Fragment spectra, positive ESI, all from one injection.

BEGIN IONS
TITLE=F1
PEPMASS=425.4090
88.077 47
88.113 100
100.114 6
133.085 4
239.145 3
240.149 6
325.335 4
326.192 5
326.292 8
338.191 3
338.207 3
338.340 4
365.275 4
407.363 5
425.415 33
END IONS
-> Low-mass fragments fit 88.113 C5H14N+, 88.077 C4H10NO+. Ranked ion formulas (unconfirmed): C26H53N2O2+ 0.36. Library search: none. tR 4.5 min.

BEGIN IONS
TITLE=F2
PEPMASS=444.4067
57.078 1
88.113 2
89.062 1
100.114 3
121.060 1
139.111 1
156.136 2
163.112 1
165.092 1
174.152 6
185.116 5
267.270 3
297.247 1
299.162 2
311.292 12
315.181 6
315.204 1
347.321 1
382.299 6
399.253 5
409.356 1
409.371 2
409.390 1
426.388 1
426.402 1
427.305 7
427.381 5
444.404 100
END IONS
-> Best ion formula, uncertain: C26H54NO4+. A better scan would help confirm this. tR 4.5 min.

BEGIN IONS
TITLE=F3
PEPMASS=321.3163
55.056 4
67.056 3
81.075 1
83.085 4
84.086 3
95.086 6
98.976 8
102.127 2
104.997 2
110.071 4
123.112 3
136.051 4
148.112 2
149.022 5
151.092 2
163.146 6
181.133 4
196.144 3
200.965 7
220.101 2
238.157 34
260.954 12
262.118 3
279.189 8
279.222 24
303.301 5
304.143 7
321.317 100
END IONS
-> The ion is C22H41O+. A better scan would help confirm this. tR 4.5 min.

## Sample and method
Source: Homo sapiens
Study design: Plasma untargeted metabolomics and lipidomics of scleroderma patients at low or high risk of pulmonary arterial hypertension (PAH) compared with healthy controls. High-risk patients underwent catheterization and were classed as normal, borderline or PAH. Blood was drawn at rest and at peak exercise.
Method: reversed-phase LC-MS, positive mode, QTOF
Clinical group: scleroderma with PAH
Material: plasma
Treatment: peak exercise
Data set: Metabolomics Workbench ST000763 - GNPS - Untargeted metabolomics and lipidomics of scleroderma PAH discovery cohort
